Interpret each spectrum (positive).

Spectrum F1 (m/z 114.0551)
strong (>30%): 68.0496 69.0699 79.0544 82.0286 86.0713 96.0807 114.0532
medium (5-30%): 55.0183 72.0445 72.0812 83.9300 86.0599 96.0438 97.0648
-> Ion C5H8NO2+, likely [M+H]+ of C5H7NO2; structure open. The spectrum may be mixed. RT 613 s. CE 32.

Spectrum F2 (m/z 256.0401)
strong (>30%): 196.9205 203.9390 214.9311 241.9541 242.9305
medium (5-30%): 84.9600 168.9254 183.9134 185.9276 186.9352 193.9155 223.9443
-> Reads as inorganic or metal-containing ion. RT 614 s. CE 32.

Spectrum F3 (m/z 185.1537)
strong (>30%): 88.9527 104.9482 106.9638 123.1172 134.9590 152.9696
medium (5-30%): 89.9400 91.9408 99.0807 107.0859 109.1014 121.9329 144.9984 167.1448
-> Ion C11H21O2+, likely [M+H]+ of C11H20O2; structure open. Much of the strong signal is not assigned to this ion. The spectrum may be mixed. RT 614 s. CE 32.

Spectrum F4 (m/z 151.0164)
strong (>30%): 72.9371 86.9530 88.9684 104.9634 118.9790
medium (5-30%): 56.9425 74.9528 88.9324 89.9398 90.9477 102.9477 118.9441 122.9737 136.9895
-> Reads as inorganic or metal-containing ion. The spectrum may be mixed. RT 614 s. CE 32.

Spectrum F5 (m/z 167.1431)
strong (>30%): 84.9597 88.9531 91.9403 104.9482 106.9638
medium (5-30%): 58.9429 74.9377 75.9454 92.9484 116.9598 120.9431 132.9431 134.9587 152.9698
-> Ion formula probably C11H19O+. This ion alone may not settle the call. Much of the strong signal is not assigned to this ion. The spectrum may be mixed. RT 614 s. CE 32.

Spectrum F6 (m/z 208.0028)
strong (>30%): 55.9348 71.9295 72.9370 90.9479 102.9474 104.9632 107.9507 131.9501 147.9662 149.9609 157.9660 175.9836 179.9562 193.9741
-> Reads as inorganic or metal-containing ion. The spectrum may be mixed. RT 614 s. CE 32.

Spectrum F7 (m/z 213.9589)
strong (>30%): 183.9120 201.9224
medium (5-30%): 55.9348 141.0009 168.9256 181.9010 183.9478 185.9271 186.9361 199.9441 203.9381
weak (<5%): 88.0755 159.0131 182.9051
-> Reads as inorganic or metal-containing ion. RT 615 s. CE 32.

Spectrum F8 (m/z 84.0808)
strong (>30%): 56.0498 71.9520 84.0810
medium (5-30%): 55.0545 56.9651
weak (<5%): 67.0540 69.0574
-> Ion formula C5H10N+; adduct and structure open. The spectrum may be mixed. RT 615 s. CE 32.

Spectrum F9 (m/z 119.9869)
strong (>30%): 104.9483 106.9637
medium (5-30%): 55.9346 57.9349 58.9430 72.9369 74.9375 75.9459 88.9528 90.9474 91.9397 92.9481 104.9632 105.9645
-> Reads as inorganic or metal-containing ion. The spectrum may be mixed. RT 615 s. CE 32.

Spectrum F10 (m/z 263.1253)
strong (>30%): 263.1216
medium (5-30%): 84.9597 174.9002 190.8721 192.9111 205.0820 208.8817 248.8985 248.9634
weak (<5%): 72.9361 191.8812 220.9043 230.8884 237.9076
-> Reads as inorganic or metal-containing ion. The spectrum may be mixed. RT 615 s. CE 32.

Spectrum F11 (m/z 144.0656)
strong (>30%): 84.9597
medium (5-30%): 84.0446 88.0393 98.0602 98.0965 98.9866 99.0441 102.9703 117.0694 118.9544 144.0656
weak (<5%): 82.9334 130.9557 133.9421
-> Ion formula probably C6H10NO3+. This spectrum alone may not be enough to confirm it. Much of the strong signal is not assigned to this ion. The spectrum may be mixed. RT 616 s. CE 32.

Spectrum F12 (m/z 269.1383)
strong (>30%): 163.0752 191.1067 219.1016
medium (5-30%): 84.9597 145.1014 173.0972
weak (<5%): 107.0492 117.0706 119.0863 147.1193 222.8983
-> Ion C14H21O5+, likely [M+H]+ of C14H20O5; structure open. RT 617 s. CE 32.
Peaks:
  219.1016: C13H15O3+
  191.1067: C12H15O2+
  173.0972: C12H13O+
  163.0752: C10H11O2+
  145.1014: C11H13+

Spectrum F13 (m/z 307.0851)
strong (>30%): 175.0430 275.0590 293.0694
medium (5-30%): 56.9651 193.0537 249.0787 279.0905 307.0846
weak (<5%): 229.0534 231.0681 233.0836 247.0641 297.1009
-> Probably not a sample metabolite as such: calcium adduct ion, CaC14H19O5+. RT 617 s. CE 32.

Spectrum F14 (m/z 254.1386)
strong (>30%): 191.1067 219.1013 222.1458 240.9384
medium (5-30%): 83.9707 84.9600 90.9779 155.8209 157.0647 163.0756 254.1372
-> Neutral losses: H2O + NH3 to 219.1013, C3H9NO2 to 163.0756. RT 617 s. CE 32.

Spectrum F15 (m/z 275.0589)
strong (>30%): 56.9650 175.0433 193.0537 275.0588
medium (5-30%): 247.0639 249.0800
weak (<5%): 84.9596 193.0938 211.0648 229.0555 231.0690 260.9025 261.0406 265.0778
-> Probably not a sample metabolite as such: calcium adduct ion, CaC13H15O4+. RT 617 s. CE 32.

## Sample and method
Source: Homo sapiens
MS platform: Thermo Q Exactive HF-X Orbitrap
Sample: run type: standard; material: NIST SRM 1950 blood plasma; chromatography: Reversed phase; Acquity UPLC HSS T3 C18 (100 x 2.1mm, 1.8um)
Project: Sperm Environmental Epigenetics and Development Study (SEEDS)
